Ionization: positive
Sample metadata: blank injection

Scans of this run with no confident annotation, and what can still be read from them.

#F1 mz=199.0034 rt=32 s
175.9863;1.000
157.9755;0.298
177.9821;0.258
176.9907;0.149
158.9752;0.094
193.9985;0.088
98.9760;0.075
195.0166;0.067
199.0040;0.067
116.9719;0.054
Reads as inorganic or metal-containing ion. Estimated probability 0.80.

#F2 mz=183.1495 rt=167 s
156.1381;1.000 [C9H18NO+ (HCN lost)]
183.1502;0.267 [C10H19N2O+ precursor]
157.1396;0.265
85.0620;0.137
161.0980;0.133
167.9953;0.071
77.0044;0.069
151.0273;0.065
95.0722;0.060
166.0861;0.060
Likely formula C10H18N2O ([M+H]+, ion C10H19N2O+). This scan alone may not settle the call. Estimated probability 0.91.

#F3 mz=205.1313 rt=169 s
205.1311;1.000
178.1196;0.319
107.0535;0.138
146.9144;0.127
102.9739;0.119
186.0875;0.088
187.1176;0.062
The ion is C10H18N2NaO+. This scan alone may not settle the call.

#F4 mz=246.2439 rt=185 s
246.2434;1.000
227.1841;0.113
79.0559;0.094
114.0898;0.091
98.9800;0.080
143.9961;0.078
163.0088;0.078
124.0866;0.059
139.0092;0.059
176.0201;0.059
The ion is C14H32NO2+. This scan alone may not settle the call.

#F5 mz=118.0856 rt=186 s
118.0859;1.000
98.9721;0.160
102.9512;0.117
Best ion formula, uncertain: C5H12NO2+. This scan alone may not settle the call.

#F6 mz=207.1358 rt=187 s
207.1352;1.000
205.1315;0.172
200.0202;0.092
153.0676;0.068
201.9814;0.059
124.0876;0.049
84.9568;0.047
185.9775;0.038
The ion is C11H20NaO2+. Another ion of the same compound would help confirm this.

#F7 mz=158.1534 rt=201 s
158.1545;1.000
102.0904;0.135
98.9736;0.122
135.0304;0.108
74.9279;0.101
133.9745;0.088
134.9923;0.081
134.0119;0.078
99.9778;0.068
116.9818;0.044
The ion is C9H20NO+. This scan alone may not settle the call.

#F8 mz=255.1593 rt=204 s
195.1378;1.000 [C12H19O2+ (C2H4O2 lost)]
81.0695;0.127 [C6H9+]
199.0959;0.120 [C10H15O4+ (C4H8 lost)]
179.0490;0.116
83.0851;0.102 [C6H11+]
167.1451;0.098
219.2049;0.098
233.9452;0.098
151.1452;0.091
157.0835;0.091
Best ion formula, uncertain: C14H23O4+. Estimated probability 0.66.

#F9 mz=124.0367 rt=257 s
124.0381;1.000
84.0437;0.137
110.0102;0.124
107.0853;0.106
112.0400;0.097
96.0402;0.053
Best ion formula, uncertain: C4H7NNaO2+.

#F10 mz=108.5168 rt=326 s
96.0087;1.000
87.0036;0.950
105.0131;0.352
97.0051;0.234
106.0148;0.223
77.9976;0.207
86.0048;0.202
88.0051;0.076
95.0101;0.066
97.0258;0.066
Unassigned.

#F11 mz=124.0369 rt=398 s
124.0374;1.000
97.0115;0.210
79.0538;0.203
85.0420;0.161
Best ion formula, uncertain: C4H7NNaO2+. This scan alone may not settle the call.

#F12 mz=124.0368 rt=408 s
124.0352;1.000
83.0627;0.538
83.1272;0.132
Best ion formula, uncertain: C4H7NNaO2+. This scan alone may not settle the call.

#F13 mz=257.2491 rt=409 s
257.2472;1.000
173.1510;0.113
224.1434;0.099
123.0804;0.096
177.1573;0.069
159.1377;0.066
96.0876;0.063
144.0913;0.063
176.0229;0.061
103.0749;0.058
The ion is C16H33O2+. This scan alone may not settle the call.

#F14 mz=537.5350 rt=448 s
282.2802;1.000 [C18H36NO+]
299.3062;0.739 [C18H39N2O+]
537.5361;0.510 [C34H69N2O2+ precursor]
281.2954;0.420 [C18H37N2+]
283.2828;0.174
300.3089;0.071
519.5116;0.041
310.3123;0.033
254.2514;0.027
364.0338;0.024
Tentatively N-[2-(hexadecanoylamino)ethyl]hexadecanamide, CCCCCCCCCCCCCCCC(=O)NCCNC(=O)CCCCCCCCCCCCCCC or a related isomer (C34H68N2O2, [M+H]+). Likely class: Fatty Acyls. This scan alone may not settle the call. Estimated probability 0.63.
Structure candidates for C34H68N2O2 [M+H]+, most likely first: N-[2-(hexadecanoylamino)ethyl]hexadecanamide, CCCCCCCCCCCCCCCC(=O)NCCNC(=O)CCCCCCCCCCCCCCC: 0.63; not listed: 0.37

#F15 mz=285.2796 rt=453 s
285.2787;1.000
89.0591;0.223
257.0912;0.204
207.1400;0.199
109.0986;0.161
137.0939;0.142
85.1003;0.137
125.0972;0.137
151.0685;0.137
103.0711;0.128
Best ion formula, uncertain: C18H37O2+.

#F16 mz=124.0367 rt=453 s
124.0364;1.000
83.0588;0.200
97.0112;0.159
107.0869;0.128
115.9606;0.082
Best ion formula, uncertain: C4H7NNaO2+. This scan alone may not settle the call.

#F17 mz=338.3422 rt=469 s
338.3423;1.000 [C22H44NO+ precursor]
321.3150;0.107 [C22H41O+ (NH3 lost)]
83.0843;0.068 [C6H11+]
303.3034;0.056 [C22H39+ (H2O + NH3 lost)]
304.3116;0.038
240.2309;0.031 [C15H30NO+ (C7H14 lost)]
111.0807;0.027 [C7H11O+]
209.1912;0.026 [C14H25O+]
93.0686;0.026
95.0865;0.024 [C7H11+]
Probably FA 22:1 amide, C22H43NO, as [M+H]+. Estimated probability 0.72.

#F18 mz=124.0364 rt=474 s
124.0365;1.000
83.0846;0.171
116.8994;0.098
Best ion formula, uncertain: C4H7NNaO2+. This scan alone may not settle the call.

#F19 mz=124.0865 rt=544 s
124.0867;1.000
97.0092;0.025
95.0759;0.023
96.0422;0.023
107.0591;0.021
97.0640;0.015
Best ion formula, uncertain: C6H10N3+.

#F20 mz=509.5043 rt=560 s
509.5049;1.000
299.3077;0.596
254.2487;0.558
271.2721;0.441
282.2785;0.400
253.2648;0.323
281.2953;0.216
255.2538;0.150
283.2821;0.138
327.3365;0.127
The ion is C32H65N2O2+. This scan alone may not settle the call.

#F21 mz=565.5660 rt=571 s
565.5670;1.000 [C36H73N2O2+ precursor]
282.2797;0.513 [C18H36NO+]
310.3110;0.489 [C20H40NO+]
299.3046;0.376 [C18H39N2O+]
327.3374;0.250 [C20H43N2O+]
309.3264;0.207 [C20H41N2+]
281.2963;0.183 [C18H37N2+]
311.3139;0.129
283.2859;0.114
328.3406;0.085
[M+H]+ of C36H72N2O2; probably N-[2-(hexadecanoylamino)ethyl]octadecanamide, CCCCCCCCCCCCCCCCCC(=O)NCCNC(=O)CCCCCCCCCCCCCCC or a near isomer. Estimated probability 0.72.
Structure candidates for C36H72N2O2 [M+H]+, most likely first: N-[2-(hexadecanoylamino)ethyl]octadecanamide, CCCCCCCCCCCCCCCCCC(=O)NCCNC(=O)CCCCCCCCCCCCCCC: 0.72; not listed: 0.28

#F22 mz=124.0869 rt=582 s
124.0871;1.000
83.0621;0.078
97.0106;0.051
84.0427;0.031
Best ion formula, uncertain: C6H10N3+.

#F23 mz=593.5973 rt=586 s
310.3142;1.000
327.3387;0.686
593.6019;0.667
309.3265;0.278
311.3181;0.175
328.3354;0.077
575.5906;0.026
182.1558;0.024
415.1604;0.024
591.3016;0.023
The ion is C38H77N2O2+.

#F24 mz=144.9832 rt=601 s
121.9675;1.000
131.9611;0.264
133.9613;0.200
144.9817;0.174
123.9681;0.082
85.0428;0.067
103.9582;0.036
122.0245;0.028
Best ion formula, uncertain: C5H2N2NaS+. This spectrum alone may not be enough to confirm it. Some main peaks are unassigned, so the spectrum may be mixed.

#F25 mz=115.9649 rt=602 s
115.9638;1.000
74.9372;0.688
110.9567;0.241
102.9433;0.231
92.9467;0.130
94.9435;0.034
Reads as inorganic or metal-containing ion. Estimated probability 0.80.
